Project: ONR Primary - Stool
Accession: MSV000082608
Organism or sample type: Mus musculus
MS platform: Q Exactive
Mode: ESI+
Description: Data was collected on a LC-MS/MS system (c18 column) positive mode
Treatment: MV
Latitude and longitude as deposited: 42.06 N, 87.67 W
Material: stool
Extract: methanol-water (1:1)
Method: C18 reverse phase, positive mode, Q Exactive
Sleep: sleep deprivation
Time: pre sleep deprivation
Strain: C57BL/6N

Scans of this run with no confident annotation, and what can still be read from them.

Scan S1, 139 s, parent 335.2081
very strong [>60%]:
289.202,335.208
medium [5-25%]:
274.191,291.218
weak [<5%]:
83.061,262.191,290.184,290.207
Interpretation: Neutral losses: CH2O2 to 289.202. Formula candidates: C17H27N4O3+ 0.75. Top candidate: [M+H]+ of C17H26N4O3. If C17H27N4O3+: assigned ions: 291.218 C16H27N4O+, 289.202 C16H25N4O+, 274.191 C16H24N3O+, 262.191 C15H24N3O+.

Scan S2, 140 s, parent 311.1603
very strong [>60%]:
311.160 [C15H23N2O5+ precursor]
medium [5-25%]:
101.060 [C5H9O2+],136.039 [C7H6NO2+],193.097 [C10H13N2O2+],211.108 [C10H15N2O3+]
weak [<5%]:
55.055 [C4H7+],70.066 [C4H8N+],72.081 [C4H10N+],82.066 [C5H8N+],83.049,84.081 [C5H10N+],86.097 [C5H12N+],96.044 [C5H6NO+],110.071,111.055 [C5H7N2O+],112.040 [C5H6NO2+],175.087,219.195,251.072,256.173,265.180,288.182,293.151 [C15H21N2O4+ (loss of H2O)]
Interpretation: Tentative composition C15H23N2O5+. This scan alone may not settle the call.

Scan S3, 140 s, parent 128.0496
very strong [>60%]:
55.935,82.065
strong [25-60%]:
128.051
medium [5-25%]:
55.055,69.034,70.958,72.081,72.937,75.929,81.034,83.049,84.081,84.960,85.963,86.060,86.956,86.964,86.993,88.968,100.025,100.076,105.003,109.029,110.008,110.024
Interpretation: Tentative composition C9H6N+. This ion alone may not settle the call.

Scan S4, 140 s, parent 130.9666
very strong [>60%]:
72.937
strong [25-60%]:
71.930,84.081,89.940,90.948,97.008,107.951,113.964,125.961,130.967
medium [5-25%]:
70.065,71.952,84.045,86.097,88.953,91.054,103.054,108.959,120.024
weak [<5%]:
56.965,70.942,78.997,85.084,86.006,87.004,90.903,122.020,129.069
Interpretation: Likely inorganic or metal-containing ion.

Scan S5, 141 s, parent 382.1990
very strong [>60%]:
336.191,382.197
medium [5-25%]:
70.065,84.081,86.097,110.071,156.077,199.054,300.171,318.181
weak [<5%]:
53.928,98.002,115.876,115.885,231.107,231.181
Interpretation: Fragments with one fitting formula: 156.077 C6H10N3O2+, 110.071 C5H8N3+, 86.097 C5H12N+, 84.081 C5H10N+, 70.065 C4H8N+. Commonly read as 110.071 (histidine immonium), 84.081 (lysine or pipecolate immonium), though other structures fit. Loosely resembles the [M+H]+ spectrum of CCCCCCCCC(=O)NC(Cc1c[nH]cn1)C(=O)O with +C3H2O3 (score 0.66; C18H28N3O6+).

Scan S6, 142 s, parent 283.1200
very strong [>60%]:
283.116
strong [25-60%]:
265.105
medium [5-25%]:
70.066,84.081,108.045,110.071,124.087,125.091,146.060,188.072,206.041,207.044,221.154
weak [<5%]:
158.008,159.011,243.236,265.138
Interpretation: Fragments with one fitting formula: 110.071 C5H8N3+, 108.045 C6H6NO+, 84.081 C5H10N+, 70.066 C4H8N+. Commonly read as 84.081 (lysine or pipecolate immonium), 70.066 (proline immonium), though other structures fit.

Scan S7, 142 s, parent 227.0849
very strong [>60%]:
227.085 [C10H15N2O2S+ precursor]
strong [25-60%]:
86.097 [C5H12N+]
medium [5-25%]:
84.081 [C5H10N+]
weak [<5%]:
52.938,69.070 [C5H9+],70.066 [C4H8N+],114.055 [C5H8NO2+],123.121,153.116,155.070,181.134
Interpretation: Likely formula C10H14N2O2S ([M+H]+, ion C10H15N2O2S+). This scan alone may not settle the call.

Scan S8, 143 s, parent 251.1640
very strong [>60%]:
146.060,251.163 [C15H23O3+ precursor]
strong [25-60%]:
81.070 [C6H9+],93.070 [C7H9+],95.086 [C7H11+],105.070 [C8H9+],107.086 [C8H11+],109.065 [C7H9O+],133.101 [C10H13+],173.133 [C13H17+ (loss of C2H6O3)],191.144 [C13H19O+ (loss of C2H4O2)],207.139,220.045,233.153 [C15H21O2+ (loss of H2O)],248.023
medium [5-25%]:
95.050 [C6H7O+],109.102 [C8H13+],131.086 [C10H11+],145.102 [C11H13+],147.117 [C11H15+],149.132 [C11H17+],163.112 [C11H15O+ (loss of C4H8O2)],175.112 [C12H15O+ (loss of C3H8O2)],179.107 [C11H15O2+ (loss of C4H8O)],187.149 [C14H19+ (loss of CH2O2 + H2O)],205.159 [C14H21O+ (loss of CH2O2)],208.056,211.039
Interpretation: The ion is C15H23O3+.
